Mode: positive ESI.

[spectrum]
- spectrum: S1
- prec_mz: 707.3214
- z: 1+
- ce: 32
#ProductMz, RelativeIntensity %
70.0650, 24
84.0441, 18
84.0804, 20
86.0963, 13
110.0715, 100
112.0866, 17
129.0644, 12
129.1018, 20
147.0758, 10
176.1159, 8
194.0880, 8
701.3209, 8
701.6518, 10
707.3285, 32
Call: By mass alone: 112.0866 C5H10N3+, 110.0715 C5H8N3+, 86.0963 C5H12N+, 84.0804 C5H10N+, 84.0441 C4H6NO+, 70.0650 C4H8N+. Formula: undetermined. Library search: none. Eluted at 269 s.

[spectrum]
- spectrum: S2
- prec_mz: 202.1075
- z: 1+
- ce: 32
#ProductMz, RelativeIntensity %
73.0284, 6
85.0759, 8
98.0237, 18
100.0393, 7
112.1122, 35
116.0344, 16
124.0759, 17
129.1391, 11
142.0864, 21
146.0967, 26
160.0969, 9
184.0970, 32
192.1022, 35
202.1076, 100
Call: Likely pantothenic acid, CC(C)(CO)C(O)C(=O)NCCC(=O)O (C9H17NO5, [M+H-H2O]+). Likely class: Organooxygen compounds. Estimated probability 0.81. The spectrum may be mixed. Eluted at 251 s.
Peak assignments: 73.0284: C3H5O2+; 98.0237: C4H4NO2+; 100.0393: C4H6NO2+; 112.1122: C7H14N+ (loss of C2H2O4); 116.0344: C4H6NO3+ from *C(=O)NCCC(=O)O; 124.0759: C7H10NO+ (loss of C2H6O3); 142.0864: C7H12NO2+ (loss of C2H4O2); 160.0969: C7H14NO3+ (loss of C2H2O); 184.0970: C9H14NO3+ (loss of H2O); 202.1076: C9H16NO4+ precursor
Structure candidates for C9H17NO5 [M+H-H2O]+, most likely first: pantothenic acid, CC(C)(CO)C(O)C(=O)NCCC(=O)O 81%; not listed 19%

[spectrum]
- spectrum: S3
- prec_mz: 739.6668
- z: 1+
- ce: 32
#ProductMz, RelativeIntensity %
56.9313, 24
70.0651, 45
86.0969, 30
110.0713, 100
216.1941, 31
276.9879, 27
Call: By mass alone: 110.0713 C5H8N3+, 86.0969 C5H12N+, 70.0651 C4H8N+. Formula: undetermined. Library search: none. The spectrum may be mixed. Eluted at 273 s.

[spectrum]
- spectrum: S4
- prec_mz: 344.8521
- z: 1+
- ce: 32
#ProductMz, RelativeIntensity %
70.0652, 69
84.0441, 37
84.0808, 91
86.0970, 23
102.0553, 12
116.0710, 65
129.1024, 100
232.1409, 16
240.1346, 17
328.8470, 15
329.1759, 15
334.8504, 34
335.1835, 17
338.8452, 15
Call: By mass alone: 129.1024 C6H13N2O+, 116.0710 C5H10NO2+, 102.0553 C4H8NO2+, 86.0970 C5H12N+, 84.0808 C5H10N+, 84.0441 C4H6NO+, 70.0652 C4H8N+. Formula: undetermined. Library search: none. The spectrum may be mixed. Eluted at 265 s.

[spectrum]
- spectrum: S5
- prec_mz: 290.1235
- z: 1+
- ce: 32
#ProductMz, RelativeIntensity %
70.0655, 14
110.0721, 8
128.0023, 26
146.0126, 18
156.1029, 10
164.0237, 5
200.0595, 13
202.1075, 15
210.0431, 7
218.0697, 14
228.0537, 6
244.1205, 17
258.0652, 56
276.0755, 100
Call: Best ion formula, uncertain: C12H20NO7+. Much of the strong signal is not assigned to this ion. Eluted at 250 s.

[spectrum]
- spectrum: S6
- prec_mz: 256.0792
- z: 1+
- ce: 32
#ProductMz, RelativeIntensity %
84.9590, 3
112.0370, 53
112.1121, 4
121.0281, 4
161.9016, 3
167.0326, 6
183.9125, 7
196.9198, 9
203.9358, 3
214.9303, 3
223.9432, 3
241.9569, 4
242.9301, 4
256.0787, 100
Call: Best ion formula, uncertain: C9H15NNaO6+. Estimated probability 0.55. Eluted at 247 s.
Peak assignments: 112.0370: C3H7NNaO2+; 121.0281: C7H5O2+; 167.0326: C6H8NaO4+ (loss of C3H7NO2); 256.0787: C9H15NNaO6+ precursor

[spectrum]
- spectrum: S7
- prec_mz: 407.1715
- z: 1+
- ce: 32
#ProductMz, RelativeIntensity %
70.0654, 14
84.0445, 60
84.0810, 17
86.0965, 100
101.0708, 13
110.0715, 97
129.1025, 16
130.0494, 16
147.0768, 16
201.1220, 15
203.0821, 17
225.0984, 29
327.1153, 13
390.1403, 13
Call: Ranked ion formulas (unconfirmed): C22H23N4O4+ (score 0.70, explains 83%). If right, neutral C22H22N4O4, [M+H]+. If C22H23N4O4+: peaks explained: 225.0984 C9H13N4O3+, 203.0821 C11H11N2O2+, 147.0768 C5H11N2O3+, 130.0494 C5H8NO3+, 129.1025 C6H13N2O+, 110.0715 C5H8N3+, 101.0708 C4H9N2O+, 86.0965 C5H12N+, 84.0810 C5H10N+, 84.0445 C4H6NO+, 70.0654 C4H8N+. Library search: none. The spectrum may be mixed. Eluted at 269 s.

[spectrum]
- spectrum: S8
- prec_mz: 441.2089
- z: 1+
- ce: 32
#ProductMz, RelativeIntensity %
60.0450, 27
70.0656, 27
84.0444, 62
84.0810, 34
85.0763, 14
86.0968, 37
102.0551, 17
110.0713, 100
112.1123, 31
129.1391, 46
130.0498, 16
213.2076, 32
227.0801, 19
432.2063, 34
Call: By mass alone: 130.0498 C5H8NO3+, 129.1391 C7H17N2+, 112.1123 C7H14N+, 110.0713 C5H8N3+, 102.0551 C4H8NO2+, 86.0968 C5H12N+, 85.0763 C4H9N2+, 84.0810 C5H10N+, 84.0444 C4H6NO+, 70.0656 C4H8N+. Formula: undetermined. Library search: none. Eluted at 273 s.

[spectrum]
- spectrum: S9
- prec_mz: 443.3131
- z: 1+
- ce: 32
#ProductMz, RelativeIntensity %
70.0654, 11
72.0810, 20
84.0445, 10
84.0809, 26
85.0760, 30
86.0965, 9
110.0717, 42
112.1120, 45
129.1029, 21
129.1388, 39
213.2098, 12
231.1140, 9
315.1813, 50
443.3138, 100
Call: By mass alone: 129.1388 C7H17N2+, 112.1120 C7H14N+, 110.0717 C5H8N3+, 86.0965 C5H12N+, 85.0760 C4H9N2+, 84.0809 C5H10N+, 84.0445 C4H6NO+, 72.0810 C4H10N+, 70.0654 C4H8N+. Ranked ion formulas (unconfirmed): C24H39N6O2+ (score 0.09, explains 67%). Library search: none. The spectrum may be mixed. Eluted at 247 s.

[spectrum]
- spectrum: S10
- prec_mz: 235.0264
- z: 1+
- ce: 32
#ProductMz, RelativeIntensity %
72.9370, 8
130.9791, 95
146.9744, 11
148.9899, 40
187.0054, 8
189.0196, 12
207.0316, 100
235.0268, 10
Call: Probably not a sample metabolite as such: iron adduct ion, FeC7H15O5+. Estimated probability 0.87. Eluted at 257 s.

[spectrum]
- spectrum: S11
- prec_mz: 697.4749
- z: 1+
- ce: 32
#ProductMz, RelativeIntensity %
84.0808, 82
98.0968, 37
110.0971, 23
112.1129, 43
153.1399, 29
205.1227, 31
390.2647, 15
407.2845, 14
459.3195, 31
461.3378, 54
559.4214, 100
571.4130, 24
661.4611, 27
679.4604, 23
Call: Ranked ion formulas (unconfirmed): C39H66N2NaO7+ (score 0.56, explains 59%); C36H65N4O9+ (score 0.32, explains 56%). If right, neutral C39H66N2O7, [M+Na]+. If C39H66N2NaO7+: main product ions: 461.3378 C27H45N2O4+, 459.3195 C25H44N2NaO4+, 390.2647 C23H36NO4+, 205.1227 C13H17O2+, 112.1129 C7H14N+, 110.0971 C7H12N+, 98.0968 C6H12N+, 84.0808 C5H10N+. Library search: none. Eluted at 248 s.

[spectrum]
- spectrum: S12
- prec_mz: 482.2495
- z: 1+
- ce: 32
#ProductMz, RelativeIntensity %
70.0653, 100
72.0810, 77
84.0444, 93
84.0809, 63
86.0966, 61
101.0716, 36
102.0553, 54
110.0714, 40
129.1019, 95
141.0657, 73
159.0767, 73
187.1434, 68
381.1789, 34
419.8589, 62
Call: By mass alone: 159.0767 C6H11N2O3+, 141.0657 C6H9N2O2+, 129.1019 C6H13N2O+, 110.0714 C5H8N3+, 102.0553 C4H8NO2+, 101.0716 C4H9N2O+, 86.0966 C5H12N+, 84.0809 C5H10N+, 84.0444 C4H6NO+, 72.0810 C4H10N+, 70.0653 C4H8N+. Ranked ion formulas (unconfirmed): C23H36N3O8+ (score 0.13, explains 75%). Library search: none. Eluted at 266 s.

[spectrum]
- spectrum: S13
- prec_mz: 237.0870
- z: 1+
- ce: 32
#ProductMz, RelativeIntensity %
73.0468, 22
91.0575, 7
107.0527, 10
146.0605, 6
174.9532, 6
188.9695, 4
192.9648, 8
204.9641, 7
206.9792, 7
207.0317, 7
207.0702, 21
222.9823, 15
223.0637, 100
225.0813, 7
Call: Likely siloxane background ion. Estimated probability 0.95. The spectrum may be mixed. Eluted at 271 s.

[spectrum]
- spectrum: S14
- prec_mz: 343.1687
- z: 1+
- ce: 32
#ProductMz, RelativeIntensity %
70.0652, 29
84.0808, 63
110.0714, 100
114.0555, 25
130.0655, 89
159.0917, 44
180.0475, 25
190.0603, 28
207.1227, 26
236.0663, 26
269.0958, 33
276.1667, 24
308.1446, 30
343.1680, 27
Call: By mass alone: 159.0917 C10H11N2+, 130.0655 C9H8N+, 114.0555 C5H8NO2+, 110.0714 C5H8N3+, 84.0808 C5H10N+, 70.0652 C4H8N+. Formula: undetermined. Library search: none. Eluted at 272 s.

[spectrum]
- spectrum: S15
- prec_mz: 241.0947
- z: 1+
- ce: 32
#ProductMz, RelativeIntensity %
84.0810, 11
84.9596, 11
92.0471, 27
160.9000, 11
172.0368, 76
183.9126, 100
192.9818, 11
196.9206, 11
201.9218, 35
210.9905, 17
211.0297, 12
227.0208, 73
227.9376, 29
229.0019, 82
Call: Composition C12H14N2NaO2+; not identified further. Another ion of the same compound would help confirm this. Much of the strong signal is not assigned to this ion. Eluted at 245 s.

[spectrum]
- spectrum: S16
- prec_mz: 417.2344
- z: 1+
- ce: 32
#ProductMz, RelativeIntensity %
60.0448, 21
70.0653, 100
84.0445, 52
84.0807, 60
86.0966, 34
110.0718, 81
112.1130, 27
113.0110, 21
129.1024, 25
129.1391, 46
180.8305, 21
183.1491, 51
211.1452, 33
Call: Ion C18H33N4O7+, likely [M+H]+ of C18H32N4O7; structure open. Likely class: Polypeptides. This scan alone may not settle the call. Estimated probability 0.92. Eluted at 261 s.
Peak assignments: 60.0448: C2H6NO+; 70.0653: C4H8N+; 84.0445: C4H6NO+; 84.0807: C5H10N+; 86.0966: C5H12N+; 110.0718: C5H8N3+; 112.1130: C7H14N+; 113.0110: C4H3NO3+•; 129.1024: C6H13N2O+; 129.1391: C7H17N2+; 183.1491: C10H19N2O+; 211.1452: C11H19N2O2+
Structure candidates for C18H32N4O7 [M+H]+, most likely first: CC(C)CC(NC(=O)C1CCCN1)C(=O)NC(CO)C(=O)NC(C(=O)O)C(C)O (in silico) 11%; CCC(C)C(NC(=O)C1CCCN1)C(=O)NC(CO)C(=O)NC(C(=O)O)C(C)O (in silico) 5%; not listed 84%

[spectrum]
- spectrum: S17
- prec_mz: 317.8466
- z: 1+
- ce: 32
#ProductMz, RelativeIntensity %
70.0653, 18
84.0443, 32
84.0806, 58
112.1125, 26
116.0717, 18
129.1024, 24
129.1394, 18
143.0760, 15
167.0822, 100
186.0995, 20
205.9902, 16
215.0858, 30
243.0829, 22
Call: By mass alone: 112.1125 C7H14N+, 84.0806 C5H10N+, 84.0443 C4H6NO+, 70.0653 C4H8N+. Formula: undetermined. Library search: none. Eluted at 265 s.

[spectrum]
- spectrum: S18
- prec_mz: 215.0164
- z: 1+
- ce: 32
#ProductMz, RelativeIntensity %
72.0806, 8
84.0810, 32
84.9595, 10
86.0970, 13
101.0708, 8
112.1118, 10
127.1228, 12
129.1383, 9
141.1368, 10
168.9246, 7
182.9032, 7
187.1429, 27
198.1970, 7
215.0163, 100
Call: Formula: undetermined. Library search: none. Eluted at 246 s.

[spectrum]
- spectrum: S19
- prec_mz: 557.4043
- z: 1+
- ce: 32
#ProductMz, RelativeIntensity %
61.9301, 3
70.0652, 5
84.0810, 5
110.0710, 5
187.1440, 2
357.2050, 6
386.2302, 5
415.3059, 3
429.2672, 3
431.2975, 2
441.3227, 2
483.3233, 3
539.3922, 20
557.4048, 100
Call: Best ion formula, uncertain: C30H54N4NaO4+. Another ion of the same compound would help confirm this. Estimated probability 0.79. Eluted at 247 s.
Peak assignments: 70.0652: C4H8N+; 84.0810: C5H10N+; 110.0710: C5H8N3+; 187.1440: C9H19N2O2+; 357.2050: C20H30NaO4+; 386.2302: C21H33NNaO4+; 441.3227: C26H44NNaO3+•; 539.3922: C30H52N4NaO3+ (loss of H2O); 557.4048: C30H54N4NaO4+ precursor

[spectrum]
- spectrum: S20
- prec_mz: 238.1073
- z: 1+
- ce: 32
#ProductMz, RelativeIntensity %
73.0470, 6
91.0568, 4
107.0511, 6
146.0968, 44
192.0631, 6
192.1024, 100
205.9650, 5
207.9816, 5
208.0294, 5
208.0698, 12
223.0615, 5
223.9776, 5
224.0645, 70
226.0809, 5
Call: Likely 1-carboxyethylphenylalanine, CC(NC(Cc1ccccc1)C(=O)O)C(=O)O or a close isomer (C12H15NO4, [M+H]+). Likely class: Carboxylic acids and derivatives. Estimated probability 0.74. The spectrum may be mixed. Eluted at 271 s.
Peak assignments: 146.0968: C10H12N+ (loss of C2H4O4); 192.1024: C11H14NO2+ (loss of CH2O2)
Structure candidates for C12H15NO4 [M+H]+, most likely first: 1-carboxyethylphenylalanine, CC(NC(Cc1ccccc1)C(=O)O)C(=O)O 29%; not listed 71%

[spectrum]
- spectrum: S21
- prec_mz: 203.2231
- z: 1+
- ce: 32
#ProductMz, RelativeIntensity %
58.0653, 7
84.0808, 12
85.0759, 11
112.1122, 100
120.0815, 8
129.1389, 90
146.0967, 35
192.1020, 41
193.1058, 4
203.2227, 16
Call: Composition C10H27N4+; not identified further. This scan alone may not settle the call. Much of the strong signal is not assigned to this ion. The spectrum may be mixed. Eluted at 252 s.

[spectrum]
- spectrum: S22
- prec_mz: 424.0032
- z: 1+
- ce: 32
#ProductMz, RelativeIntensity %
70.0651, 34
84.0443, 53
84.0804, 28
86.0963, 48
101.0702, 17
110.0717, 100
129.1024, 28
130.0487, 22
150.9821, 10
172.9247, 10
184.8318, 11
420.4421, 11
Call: By mass alone: 129.1024 C6H13N2O+, 110.0717 C5H8N3+, 86.0963 C5H12N+, 84.0804 C5H10N+, 84.0443 C4H6NO+, 70.0651 C4H8N+. Formula: undetermined. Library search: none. Eluted at 271 s.

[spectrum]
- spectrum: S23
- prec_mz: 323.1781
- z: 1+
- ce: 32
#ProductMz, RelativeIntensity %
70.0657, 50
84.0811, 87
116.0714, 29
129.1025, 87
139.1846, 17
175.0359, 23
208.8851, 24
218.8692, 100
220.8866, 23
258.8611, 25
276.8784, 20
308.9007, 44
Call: By mass alone: 129.1025 C6H13N2O+, 84.0811 C5H10N+, 70.0657 C4H8N+. Formula: undetermined. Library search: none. Eluted at 265 s.

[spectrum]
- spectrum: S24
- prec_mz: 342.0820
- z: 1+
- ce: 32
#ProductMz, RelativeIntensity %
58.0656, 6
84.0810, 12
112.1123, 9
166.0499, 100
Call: Best ion formula, uncertain: C14H16NO9+. Likely class: Organooxygen compounds. Estimated probability 0.81. The spectrum may be mixed. Eluted at 248 s.
Peak assignments: 58.0656: C3H8N+; 84.0810: C5H10N+; 166.0499: C8H8NO3+
Structure candidates for C14H15NO9 [M+H]+, most likely first: 2-Hydroxy-1,4-benzoxazin-3-one glucuronide, O=C(O)C1OC(OC2Oc3ccccc3N=C2O)C(O)C(O)C1O 13%; not listed 87%

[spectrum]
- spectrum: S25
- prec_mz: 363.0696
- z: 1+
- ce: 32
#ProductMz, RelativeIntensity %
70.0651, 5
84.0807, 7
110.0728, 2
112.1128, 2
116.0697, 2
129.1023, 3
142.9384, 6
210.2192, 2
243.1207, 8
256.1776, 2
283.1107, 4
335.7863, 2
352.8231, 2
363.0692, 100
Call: By mass alone: 129.1023 C6H13N2O+, 84.0807 C5H10N+, 70.0651 C4H8N+. Formula: undetermined. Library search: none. Eluted at 272 s.

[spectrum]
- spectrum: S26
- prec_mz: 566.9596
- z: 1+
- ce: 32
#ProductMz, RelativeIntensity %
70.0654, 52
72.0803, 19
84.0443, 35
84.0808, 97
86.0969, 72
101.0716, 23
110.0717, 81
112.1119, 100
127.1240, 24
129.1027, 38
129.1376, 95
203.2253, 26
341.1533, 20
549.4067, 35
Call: By mass alone: 129.1027 C6H13N2O+, 112.1119 C7H14N+, 110.0717 C5H8N3+, 86.0969 C5H12N+, 84.0808 C5H10N+, 84.0443 C4H6NO+, 72.0803 C4H10N+, 70.0654 C4H8N+. Formula: undetermined. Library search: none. Eluted at 269 s.

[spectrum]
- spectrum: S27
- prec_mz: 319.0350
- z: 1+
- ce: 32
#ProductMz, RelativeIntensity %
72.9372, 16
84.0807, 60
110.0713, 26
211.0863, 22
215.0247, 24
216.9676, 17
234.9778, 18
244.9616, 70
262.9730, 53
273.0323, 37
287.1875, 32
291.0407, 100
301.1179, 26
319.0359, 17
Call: Precursor loses CO to 291.0407, C4H8 to 262.9730. By mass alone: 110.0713 C5H8N3+, 84.0807 C5H10N+. Formula: undetermined. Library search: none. Eluted at 251 s.

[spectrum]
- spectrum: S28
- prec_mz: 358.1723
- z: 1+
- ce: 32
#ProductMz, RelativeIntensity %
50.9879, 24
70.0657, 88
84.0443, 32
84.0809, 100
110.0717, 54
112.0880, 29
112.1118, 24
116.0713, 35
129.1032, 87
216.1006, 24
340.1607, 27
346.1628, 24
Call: By mass alone: 112.1118 C7H14N+, 110.0717 C5H8N3+, 84.0809 C5H10N+, 84.0443 C4H6NO+, 70.0657 C4H8N+. Formula: undetermined. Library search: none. Eluted at 268 s.

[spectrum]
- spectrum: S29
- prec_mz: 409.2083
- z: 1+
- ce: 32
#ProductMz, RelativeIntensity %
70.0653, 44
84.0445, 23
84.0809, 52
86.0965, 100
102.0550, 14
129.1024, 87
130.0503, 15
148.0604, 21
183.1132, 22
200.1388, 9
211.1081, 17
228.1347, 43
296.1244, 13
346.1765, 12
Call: Best ion formula, uncertain: C19H29N4O6+. The call may need more than this one scan. Estimated probability 0.73. Eluted at 261 s.
Peak assignments: 70.0653: C4H8N+; 84.0445: C4H6NO+; 84.0809: C5H10N+; 86.0965: C5H12N+; 102.0550: C4H8NO2+; 129.1024: C6H13N2O+; 130.0503: C5H8NO3+; 148.0604: C5H10NO4+; 183.1132: C9H15N2O2+; 200.1388: C9H18N3O2+; 211.1081: C10H15N2O3+; 228.1347: C10H18N3O3+; 296.1244: C13H18N3O5+; 346.1765: C18H24N3O4+ (loss of CH5NO2)
Structure candidates for C19H28N4O6 [M+H]+, most likely first: Asn-Tyr-Ile, CCC(C)C(NC(=O)C(Cc1ccc(O)cc1)NC(=O)C(N)CC(N)=O)C(=O)O 6%; Asn-Tyr-Leu, CC(C)CC(NC(=O)C(Cc1ccc(O)cc1)NC(=O)C(N)CC(N)=O)C(=O)O 4%; not listed 90%

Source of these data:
Organism: Homo sapiens
Instrument: Thermo Q Exactive HF-X Orbitrap
Preparation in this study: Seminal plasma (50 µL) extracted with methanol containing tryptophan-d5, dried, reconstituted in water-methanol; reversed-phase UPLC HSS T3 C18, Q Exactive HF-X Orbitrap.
Run details: birth outcome: Not-live birth; material: seminal plasma; clinical group: low semen quality; chromatography: Reversed phase; Acquity UPLC HSS T3 C18 (100 x 2.1mm, 1.8um); seminal quality: LSQ
Data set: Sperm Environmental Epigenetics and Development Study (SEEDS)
